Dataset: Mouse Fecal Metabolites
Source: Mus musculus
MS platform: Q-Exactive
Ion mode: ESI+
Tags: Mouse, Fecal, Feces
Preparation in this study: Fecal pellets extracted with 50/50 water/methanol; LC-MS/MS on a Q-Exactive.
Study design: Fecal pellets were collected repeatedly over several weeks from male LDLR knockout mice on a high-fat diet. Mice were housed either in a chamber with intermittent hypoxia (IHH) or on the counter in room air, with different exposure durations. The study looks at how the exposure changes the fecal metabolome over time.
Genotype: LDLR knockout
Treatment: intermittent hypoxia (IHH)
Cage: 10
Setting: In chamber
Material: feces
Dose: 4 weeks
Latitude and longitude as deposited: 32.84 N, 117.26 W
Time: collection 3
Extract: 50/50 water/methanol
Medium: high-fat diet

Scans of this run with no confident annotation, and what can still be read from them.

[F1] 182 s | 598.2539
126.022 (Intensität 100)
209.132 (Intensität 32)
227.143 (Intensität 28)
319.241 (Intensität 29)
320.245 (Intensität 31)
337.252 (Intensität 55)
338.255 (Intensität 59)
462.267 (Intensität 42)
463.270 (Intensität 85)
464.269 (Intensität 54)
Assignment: No confident formula. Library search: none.

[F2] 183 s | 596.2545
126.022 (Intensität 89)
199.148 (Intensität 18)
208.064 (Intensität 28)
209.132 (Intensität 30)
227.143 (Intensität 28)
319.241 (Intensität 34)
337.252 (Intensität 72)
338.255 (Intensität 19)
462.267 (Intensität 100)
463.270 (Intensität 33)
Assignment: Tentatively 3-Sulfocholyltaurine, CC(CCC(=O)NCCS(=O)(=O)O)C1CCC2C3C(O)CC4CC(OS(=O)(=O)O)CCC4(C)C3CC(O)C12C or a related isomer (C26H45NO10S2, [M+H]+). Likely class: Steroids and steroid derivatives.
Structure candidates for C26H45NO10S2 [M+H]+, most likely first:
3-Sulfocholyltaurine, CC(CCC(=O)NCCS(=O)(=O)O)C1CCC2C3C(O)CC4CC(OS(=O)(=O)O)CCC4(C)C3CC(O)C12C 40%
CC(CCC(=O)NCCS(=O)(=O)O)C1CCC2C3C(OS(=O)(=O)O)CC4CC(O)CCC4(C)C3CC(O)C12C 13%
CC(CCC(=O)NCCS(=O)(=O)O)C1CCC2C3C(OS(=O)(=O)O)C(O)C4CC(O)CCC4(C)C3CCC12C 6%
other 41%
Peak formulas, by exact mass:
126.022: C2H8NO3S+
199.148: C15H19+
208.064: C7H14NO4S+
209.132: C16H17+
227.143: C16H19O+
319.241: C24H31+
337.252: C24H33O+
462.267: C22H40NO9+

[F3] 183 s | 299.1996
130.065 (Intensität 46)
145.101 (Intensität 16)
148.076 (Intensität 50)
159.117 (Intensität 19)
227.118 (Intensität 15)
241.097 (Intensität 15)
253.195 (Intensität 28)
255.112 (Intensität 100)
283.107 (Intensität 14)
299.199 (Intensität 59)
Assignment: Best ion formula, uncertain: C20H27O2+. Some main peaks are unassigned, so the spectrum may be mixed.

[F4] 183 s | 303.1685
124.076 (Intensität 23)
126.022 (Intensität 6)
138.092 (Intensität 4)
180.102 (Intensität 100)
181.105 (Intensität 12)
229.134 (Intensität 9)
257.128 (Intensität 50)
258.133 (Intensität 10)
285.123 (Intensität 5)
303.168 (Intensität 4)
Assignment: Best ion formula, uncertain: C17H23N2O3+. A better scan would help confirm this.
Peak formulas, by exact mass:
124.076: C7H10NO+
180.102: C10H14NO2+
229.134: C14H17N2O+ (loss of C3H6O2)
257.128: C15H17N2O2+ (loss of C2H6O)
303.168: precursor

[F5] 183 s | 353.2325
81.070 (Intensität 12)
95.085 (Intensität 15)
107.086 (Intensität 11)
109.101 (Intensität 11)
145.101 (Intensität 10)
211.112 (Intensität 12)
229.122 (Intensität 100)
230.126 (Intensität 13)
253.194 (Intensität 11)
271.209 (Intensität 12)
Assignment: Ion formula C20H33O5+; adduct and structure open. A better scan would help confirm this. Some main peaks are unassigned, so the spectrum may be mixed.

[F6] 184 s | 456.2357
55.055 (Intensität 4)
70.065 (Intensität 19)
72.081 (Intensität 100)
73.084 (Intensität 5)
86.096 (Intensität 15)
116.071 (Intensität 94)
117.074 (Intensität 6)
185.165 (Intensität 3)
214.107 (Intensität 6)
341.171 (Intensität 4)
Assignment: By mass alone: 116.071 C5H10NO2+, 86.096 C5H12N+, 72.081 C4H10N+, 70.065 C4H8N+. Commonly read as 70.065 (proline immonium), though other structures fit. No confident formula. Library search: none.

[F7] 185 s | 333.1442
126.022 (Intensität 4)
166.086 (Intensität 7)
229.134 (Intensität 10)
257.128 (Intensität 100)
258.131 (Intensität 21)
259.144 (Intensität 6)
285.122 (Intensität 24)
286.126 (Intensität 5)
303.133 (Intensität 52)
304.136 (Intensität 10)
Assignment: Precursor loses CH2O to 303.133. Formula candidates: C17H21N2O5+, score 0.34. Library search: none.

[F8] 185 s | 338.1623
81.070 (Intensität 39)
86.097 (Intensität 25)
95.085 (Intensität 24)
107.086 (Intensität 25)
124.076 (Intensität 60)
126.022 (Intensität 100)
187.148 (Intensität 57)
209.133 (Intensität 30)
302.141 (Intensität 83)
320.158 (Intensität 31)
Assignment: C14H28NO6S+; most likely C14H27NO6S as [M+H]+. No structure assigned. A better scan would help confirm this.
Structure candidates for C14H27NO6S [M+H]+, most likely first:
O=C(O)CCCCCCCCCCC(=O)NCCS(=O)(=O)O (in silico) 14%
other 86%
Peak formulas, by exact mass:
81.070: C6H9+
86.097: C5H12N+
95.085: C7H11+
107.086: C8H11+
124.076: C7H10NO+
126.022: C2H8NO3S+
302.141: C14H24NO4S+ (loss of 2 H2O)

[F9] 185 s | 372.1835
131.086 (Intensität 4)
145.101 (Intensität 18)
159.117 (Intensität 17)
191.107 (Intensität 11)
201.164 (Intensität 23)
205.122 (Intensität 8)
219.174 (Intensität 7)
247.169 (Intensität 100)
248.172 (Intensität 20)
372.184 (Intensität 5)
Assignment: Best ion formula, uncertain: C18H30NO5S+.
Peak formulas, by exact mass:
131.086: C10H11+
145.101: C11H13+
159.117: C12H15+
191.107: C12H15O2+
201.164: C15H21+
205.122: C13H17O2+
219.174: C15H23O+
247.169: C16H23O2+
372.184: precursor

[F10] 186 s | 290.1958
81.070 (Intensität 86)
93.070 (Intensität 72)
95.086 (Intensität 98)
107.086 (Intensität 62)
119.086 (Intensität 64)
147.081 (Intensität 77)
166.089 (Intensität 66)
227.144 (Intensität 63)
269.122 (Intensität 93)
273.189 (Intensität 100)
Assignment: C14H28NO5+; most likely C14H24O5 as [M+NH4]+. No structure assigned. A better scan would help confirm this.
Peak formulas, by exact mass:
81.070: C6H9+
93.070: C7H9+
95.086: C7H11+
107.086: C8H11+
119.086: C9H11+
147.081: C10H11O+

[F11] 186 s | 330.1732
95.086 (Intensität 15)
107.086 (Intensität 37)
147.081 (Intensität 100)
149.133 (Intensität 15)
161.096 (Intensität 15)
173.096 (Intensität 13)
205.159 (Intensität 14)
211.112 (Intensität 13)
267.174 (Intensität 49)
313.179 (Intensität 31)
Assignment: Best ion formula, uncertain: C16H28NO4S+. A better scan would help confirm this.
Peak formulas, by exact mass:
95.086: C7H11+
107.086: C8H11+
147.081: C10H11O+
149.133: C11H17+
161.096: C11H13O+
173.096: C12H13O+
205.159: C14H21O+
211.112: C15H15O+

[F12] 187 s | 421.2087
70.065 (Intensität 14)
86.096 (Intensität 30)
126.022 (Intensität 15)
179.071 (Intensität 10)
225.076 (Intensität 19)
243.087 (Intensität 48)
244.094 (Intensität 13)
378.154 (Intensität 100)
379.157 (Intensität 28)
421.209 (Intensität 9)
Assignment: By mass alone: 86.096 C5H12N+, 70.065 C4H8N+. Commonly read as 86.096 (leucine or isoleucine immonium), though other structures fit. No confident formula. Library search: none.

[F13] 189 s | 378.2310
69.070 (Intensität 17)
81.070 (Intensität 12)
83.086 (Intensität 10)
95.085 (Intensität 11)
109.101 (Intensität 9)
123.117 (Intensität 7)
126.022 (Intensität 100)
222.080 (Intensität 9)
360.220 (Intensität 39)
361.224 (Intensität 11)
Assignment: Tentatively the lipid FA 16:1;O amide of taurine (C18H35NO5S, [M+H]+).
Peak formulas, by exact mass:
69.070: C5H9+
81.070: C6H9+
83.086: C6H11+
95.085: C7H11+
109.101: C8H13+
123.117: C9H15+
126.022: C2H8NO3S+
222.080: C8H16NO4S+
360.220: C18H34NO4S+ (loss of H2O)

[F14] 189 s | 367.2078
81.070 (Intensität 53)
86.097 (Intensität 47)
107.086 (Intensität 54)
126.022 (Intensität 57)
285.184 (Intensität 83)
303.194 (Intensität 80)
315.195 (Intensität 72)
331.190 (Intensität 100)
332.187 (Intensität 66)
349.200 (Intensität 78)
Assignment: By mass alone: 107.086 C8H11+, 86.097 C5H12N+, 81.070 C6H9+. Commonly read as 86.097 (leucine or isoleucine immonium), though other structures fit. No confident formula. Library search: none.

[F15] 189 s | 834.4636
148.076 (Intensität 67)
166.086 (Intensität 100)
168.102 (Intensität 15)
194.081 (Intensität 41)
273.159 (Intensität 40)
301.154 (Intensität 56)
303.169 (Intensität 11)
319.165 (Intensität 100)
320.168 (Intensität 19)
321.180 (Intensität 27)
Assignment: Best ion formula, uncertain: C40H64N7O12+. This ion alone may not settle the call.
Peak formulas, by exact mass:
148.076: C9H10NO+
166.086: C9H12NO2+
168.102: C9H14NO2+
194.081: C10H12NO3+
273.159: C16H21N2O2+
301.154: C17H21N2O3+

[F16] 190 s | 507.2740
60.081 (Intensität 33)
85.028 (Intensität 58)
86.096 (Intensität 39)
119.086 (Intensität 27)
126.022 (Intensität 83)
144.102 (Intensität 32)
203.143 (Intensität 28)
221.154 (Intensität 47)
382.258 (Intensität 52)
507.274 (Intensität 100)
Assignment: C23H43N2O8S+; most likely C23H42N2O8S as [M+H]+. No structure assigned.
Structure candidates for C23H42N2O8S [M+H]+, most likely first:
C[N+](C)(C)CC(CC(=O)[O-])OC(=O)CCCCCCCC=CCCCC(=O)NCCS(=O)(=O)O (in silico) 11%
other 89%
Peak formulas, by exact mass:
60.081: C3H10N+
85.028: C4H5O2+
86.096: C5H12N+
119.086: C9H11+
126.022: C2H8NO3S+
144.102: C7H14NO2+
203.143: C14H19O+
221.154: C14H21O2+
382.258: C21H36NO5+
507.274: precursor

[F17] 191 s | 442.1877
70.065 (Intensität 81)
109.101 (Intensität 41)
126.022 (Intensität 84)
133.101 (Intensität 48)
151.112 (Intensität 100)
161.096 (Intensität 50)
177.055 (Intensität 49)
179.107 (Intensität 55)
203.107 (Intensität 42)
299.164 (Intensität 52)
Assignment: By mass alone: 133.101 C10H13+, 109.101 C8H13+, 70.065 C4H8N+. Commonly read as 70.065 (proline immonium), though other structures fit. Formula candidates: C21H32NO7S+, score 0.30. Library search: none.

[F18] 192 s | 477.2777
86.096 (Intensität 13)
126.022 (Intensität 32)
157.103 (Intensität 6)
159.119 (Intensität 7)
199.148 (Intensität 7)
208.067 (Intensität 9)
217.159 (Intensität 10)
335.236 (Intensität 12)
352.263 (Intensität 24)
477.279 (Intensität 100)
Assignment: By mass alone: 86.096 C5H12N+. Commonly read as 86.096 (leucine or isoleucine immonium), though other structures fit. No confident formula. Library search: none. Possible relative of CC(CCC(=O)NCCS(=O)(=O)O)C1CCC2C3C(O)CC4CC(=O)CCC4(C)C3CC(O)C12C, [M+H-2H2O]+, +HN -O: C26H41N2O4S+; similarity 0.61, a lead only.

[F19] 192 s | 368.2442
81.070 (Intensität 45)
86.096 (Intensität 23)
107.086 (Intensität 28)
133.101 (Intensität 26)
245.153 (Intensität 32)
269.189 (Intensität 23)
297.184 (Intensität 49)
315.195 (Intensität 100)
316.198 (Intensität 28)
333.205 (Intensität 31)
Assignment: Best ion formula, uncertain: C20H34NO5+. A better scan would help confirm this.
Peak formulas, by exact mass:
81.070: C6H9+
107.086: C8H11+
133.101: C10H13+
269.189: C19H25O+ (loss of CH9NO4)
297.184: C20H25O2+ (loss of H9NO3)
315.195: C20H27O3+ (loss of 2 H2O + NH3)
333.205: C20H29O4+ (loss of H2O + NH3)

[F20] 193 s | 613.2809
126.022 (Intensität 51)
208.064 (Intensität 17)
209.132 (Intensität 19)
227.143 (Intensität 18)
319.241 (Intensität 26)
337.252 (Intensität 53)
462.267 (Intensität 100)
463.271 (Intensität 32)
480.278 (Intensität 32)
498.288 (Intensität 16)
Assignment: Tentatively 3-Sulfocholyltaurine, CC(CCC(=O)NCCS(=O)(=O)O)C1CCC2C3C(O)CC4CC(OS(=O)(=O)O)CCC4(C)C3CC(O)C12C or a related isomer (C26H45NO10S2, [M+NH4]+). Likely class: Steroids and steroid derivatives.
Structure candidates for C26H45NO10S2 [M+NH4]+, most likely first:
3-Sulfocholyltaurine, CC(CCC(=O)NCCS(=O)(=O)O)C1CCC2C3C(O)CC4CC(OS(=O)(=O)O)CCC4(C)C3CC(O)C12C 28%
CC(CCC(=O)NCCS(=O)(=O)O)C1CCC2C3C(OS(=O)(=O)O)CC4CC(O)CCC4(C)C3CC(O)C12C 14%
CC(CCC(=O)NCCS(=O)(=O)O)C1CCC2C3C(O)CC4CC(O)CCC4(C)C3CC(OS(=O)(=O)O)C12C (in silico) 3%
other 55%
Peak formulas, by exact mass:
126.022: C2H8NO3S+
208.064: C7H14NO4S+
227.143: C16H19O+
498.288: C23H48NO6S2+

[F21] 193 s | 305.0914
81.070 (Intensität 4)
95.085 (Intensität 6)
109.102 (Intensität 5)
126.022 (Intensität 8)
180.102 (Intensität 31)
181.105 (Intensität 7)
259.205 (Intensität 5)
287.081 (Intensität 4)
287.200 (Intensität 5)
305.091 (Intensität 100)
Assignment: Precursor loses H2O to 287.081. By mass alone: 109.102 C8H13+, 95.085 C7H11+, 81.070 C6H9+. No confident formula. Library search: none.

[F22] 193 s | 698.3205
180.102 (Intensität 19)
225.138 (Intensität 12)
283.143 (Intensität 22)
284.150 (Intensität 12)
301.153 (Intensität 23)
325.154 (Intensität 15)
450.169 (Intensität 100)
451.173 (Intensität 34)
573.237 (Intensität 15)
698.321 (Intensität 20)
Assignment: C35H48N5O8S+; most likely C35H47N5O8S as [M+H]+. No structure assigned. Likely class: Tetrapyrroles and derivatives.
Peak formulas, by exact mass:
180.102: C10H14NO2+
573.237: C28H37N4O7S+
698.321: precursor

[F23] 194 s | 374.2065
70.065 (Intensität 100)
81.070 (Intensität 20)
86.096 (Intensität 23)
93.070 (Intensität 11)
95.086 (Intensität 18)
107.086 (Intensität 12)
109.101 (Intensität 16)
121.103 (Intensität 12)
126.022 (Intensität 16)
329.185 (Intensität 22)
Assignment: C20H28N3O4+; most likely C20H27N3O4 as [M+H]+. No structure assigned.
Peak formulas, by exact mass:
70.065: C4H8N+
81.070: C6H9+
86.096: C5H12N+
93.070: C7H9+
95.086: C7H11+
107.086: C8H11+
109.101: C8H13+
329.185: C19H25N2O3+ (loss of CH3NO)

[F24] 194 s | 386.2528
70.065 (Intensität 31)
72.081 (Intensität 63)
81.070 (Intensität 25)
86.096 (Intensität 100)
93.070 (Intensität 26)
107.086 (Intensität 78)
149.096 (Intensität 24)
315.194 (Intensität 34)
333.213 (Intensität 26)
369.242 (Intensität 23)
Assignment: Best ion formula, uncertain: C20H36NO6+.
Peak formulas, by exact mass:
81.070: C6H9+
93.070: C7H9+
107.086: C8H11+
149.096: C10H13O+
315.194: C20H27O3+ (loss of H9NO3)

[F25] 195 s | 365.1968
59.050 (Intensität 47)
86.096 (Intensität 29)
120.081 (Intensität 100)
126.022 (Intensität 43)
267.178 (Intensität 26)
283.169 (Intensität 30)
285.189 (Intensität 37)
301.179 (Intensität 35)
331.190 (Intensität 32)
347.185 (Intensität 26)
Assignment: Precursor loses H2O to 347.185, CH2O2 + H2O to 301.179. By mass alone: 120.081 C8H10N+, 86.096 C5H12N+, 59.050 C3H7O+. Commonly read as 120.081 (phenylalanine immonium), 86.096 (leucine or isoleucine immonium), though other structures fit. Formula candidates: C21H25N4O2+, score 0.46. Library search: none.

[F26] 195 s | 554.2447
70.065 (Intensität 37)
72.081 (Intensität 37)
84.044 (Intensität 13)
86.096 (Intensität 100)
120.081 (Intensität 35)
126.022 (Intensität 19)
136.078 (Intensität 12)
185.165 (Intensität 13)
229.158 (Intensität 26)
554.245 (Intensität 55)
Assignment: By mass alone: 120.081 C8H10N+, 86.096 C5H12N+, 84.044 C4H6NO+, 72.081 C4H10N+, 70.065 C4H8N+. Commonly read as 120.081 (phenylalanine immonium), 86.096 (leucine or isoleucine immonium), 70.065 (proline immonium), though other structures fit. No confident formula. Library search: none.

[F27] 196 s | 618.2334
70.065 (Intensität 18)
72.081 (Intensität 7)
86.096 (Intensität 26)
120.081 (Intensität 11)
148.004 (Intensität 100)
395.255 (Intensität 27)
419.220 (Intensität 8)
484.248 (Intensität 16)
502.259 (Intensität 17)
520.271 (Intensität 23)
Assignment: Tentatively 3-Sulfocholyltaurine, CC(CCC(=O)NCCS(=O)(=O)O)C1CCC2C3C(O)CC4CC(OS(=O)(=O)O)CCC4(C)C3CC(O)C12C or a related isomer (C26H45NO10S2, [M+Na]+). Likely class: Steroids and steroid derivatives.
Structure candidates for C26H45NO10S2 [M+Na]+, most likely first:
3-Sulfocholyltaurine, CC(CCC(=O)NCCS(=O)(=O)O)C1CCC2C3C(O)CC4CC(OS(=O)(=O)O)CCC4(C)C3CC(O)C12C 13%
CC(CCC(=O)NCCS(=O)(=O)O)C1CCC2C3C(OS(=O)(=O)O)CC4CC(O)CCC4(C)C3CC(O)C12C 9%
CC(CCC(=O)NCCS(=O)(=O)O)C1CCC2C3C(OS(=O)(=O)O)C(O)C4CC(O)CCC4(C)C3CCC12C 7%
other 71%
Peak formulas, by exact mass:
70.065: C4H8N+
72.081: C4H10N+
86.096: C5H12N+
120.081: C8H10N+
520.271: C26H43NNaO6S+ (loss of H2O4S)

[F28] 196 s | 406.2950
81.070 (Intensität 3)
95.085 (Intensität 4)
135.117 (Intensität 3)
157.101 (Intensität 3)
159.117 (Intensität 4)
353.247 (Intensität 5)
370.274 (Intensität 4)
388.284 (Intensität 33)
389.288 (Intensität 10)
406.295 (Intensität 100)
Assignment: C24H40NO4+; most likely C24H39NO4 as [M+H]+. No structure assigned. Likely class: Steroids and steroid derivatives.
Structure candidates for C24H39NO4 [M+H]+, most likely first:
CC(CCC(=O)O)C1CCC2C3C(=NO)CC4CC(O)CCC4(C)C3CCC12C 13%
CC(CCC(=O)O)C1CCC2C3NC(=O)CC4CC(O)CCC4(C)C3CCC12C 10%
CC(CCC(=O)O)C1CCC2C3CCC4CC(O)CCC4(C)C3CC(=O)NC12C 6%
CC(CCC(=O)O)C1CCC2C3C(N)C(=O)C4CC(O)CCC4(C)C3CCC12C (in silico) 6%
CC(CCC(=O)O)C1CCC2C1(C)CCC1C3(C)CCC(O)CC3CC(=O)C12N 4%
other 61%
Peak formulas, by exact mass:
81.070: C6H9+
95.085: C7H11+
135.117: C10H15+
157.101: C12H13+
159.117: C12H15+
353.247: C24H33O2+ (loss of 2 H2O + NH3)
370.274: C24H36NO2+ (loss of 2 H2O)
388.284: C24H38NO3+ (loss of H2O)
406.295: precursor

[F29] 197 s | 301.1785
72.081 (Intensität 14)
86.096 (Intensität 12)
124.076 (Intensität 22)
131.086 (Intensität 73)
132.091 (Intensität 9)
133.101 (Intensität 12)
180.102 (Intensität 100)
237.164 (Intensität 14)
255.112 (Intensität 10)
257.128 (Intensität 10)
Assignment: Precursor loses CH2O2 + H2O to 237.164. By mass alone: 133.101 C10H13+, 131.086 C10H11+, 86.096 C5H12N+, 72.081 C4H10N+. No confident formula. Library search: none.

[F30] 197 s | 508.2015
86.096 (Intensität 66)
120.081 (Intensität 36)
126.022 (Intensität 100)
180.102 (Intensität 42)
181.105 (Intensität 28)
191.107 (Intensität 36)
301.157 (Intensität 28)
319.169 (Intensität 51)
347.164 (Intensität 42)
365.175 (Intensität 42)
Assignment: Best ion formula, uncertain: C25H34NO8S+.
Peak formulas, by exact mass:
86.096: C5H12N+
120.081: C8H10N+
126.022: C2H8NO3S+
180.102: C10H14NO2+
181.105: C11H17S+
191.107: C12H15O2+
301.157: C22H21O+
319.169: C22H23O2+
347.164: C23H23O3+
365.175: C23H25O4+

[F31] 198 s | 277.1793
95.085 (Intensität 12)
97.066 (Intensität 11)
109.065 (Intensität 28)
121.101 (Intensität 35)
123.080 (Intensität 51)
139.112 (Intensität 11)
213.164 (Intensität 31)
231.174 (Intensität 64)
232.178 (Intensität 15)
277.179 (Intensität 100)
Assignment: [M+H]+ of C17H24O3; best candidate, uncertain: 13-Keto-8(14)-Podocarpen-18-oic acid, CC1(C(=O)O)CCCC2(C)C3CCC(=O)C=C3CCC12.
Structure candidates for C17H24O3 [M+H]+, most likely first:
13-Keto-8(14)-Podocarpen-18-oic acid, CC1(C(=O)O)CCCC2(C)C3CCC(=O)C=C3CCC12 61%
CC1(C(=O)O)CCC2C(CCC3=CC(=O)CCC32C)C1 4%
CC(C)=C1CC(C)(C(=O)O)C23CCCC12CC(=O)CC3 3%
other 32%
Peak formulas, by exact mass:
95.085: C7H11+
97.066: C6H9O+
109.065: C7H9O+
121.101: C9H13+
123.080: C8H11O+
139.112: C9H15O+
213.164: C16H21+ (loss of CH2O2 + H2O)
231.174: C16H23O+ (loss of CH2O2)
277.179: precursor

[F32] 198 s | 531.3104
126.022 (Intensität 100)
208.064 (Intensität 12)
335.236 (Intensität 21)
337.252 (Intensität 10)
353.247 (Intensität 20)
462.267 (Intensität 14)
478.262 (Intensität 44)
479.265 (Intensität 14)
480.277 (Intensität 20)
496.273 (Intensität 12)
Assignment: Best ion formula, uncertain: C26H47N2O7S+. Likely class: Steroids and steroid derivatives.
Structure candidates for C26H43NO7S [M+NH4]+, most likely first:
CC(CCC(=O)NCCS(=O)(=O)O)C1CCC2C3C(=O)C(O)C4CC(O)CCC4(C)C3CCC12C (in silico) 14%
other 86%
Peak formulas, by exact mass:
126.022: C2H8NO3S+
208.064: C7H14NO4S+
478.262: C26H40NO5S+ (loss of 2 H2O + NH3)
496.273: C26H42NO6S+ (loss of H2O + NH3)

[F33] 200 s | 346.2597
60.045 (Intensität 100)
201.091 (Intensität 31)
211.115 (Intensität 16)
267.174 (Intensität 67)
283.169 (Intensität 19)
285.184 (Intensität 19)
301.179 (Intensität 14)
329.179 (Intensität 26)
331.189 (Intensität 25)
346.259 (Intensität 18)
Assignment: Best ion formula, uncertain: C18H36NO5+. A better scan would help confirm this. Some main peaks are unassigned, so the spectrum may be mixed.

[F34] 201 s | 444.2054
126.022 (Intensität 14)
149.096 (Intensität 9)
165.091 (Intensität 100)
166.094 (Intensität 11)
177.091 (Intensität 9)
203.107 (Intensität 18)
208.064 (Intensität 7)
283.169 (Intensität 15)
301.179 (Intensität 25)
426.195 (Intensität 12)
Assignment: Precursor loses H2O to 426.195. No confident formula. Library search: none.
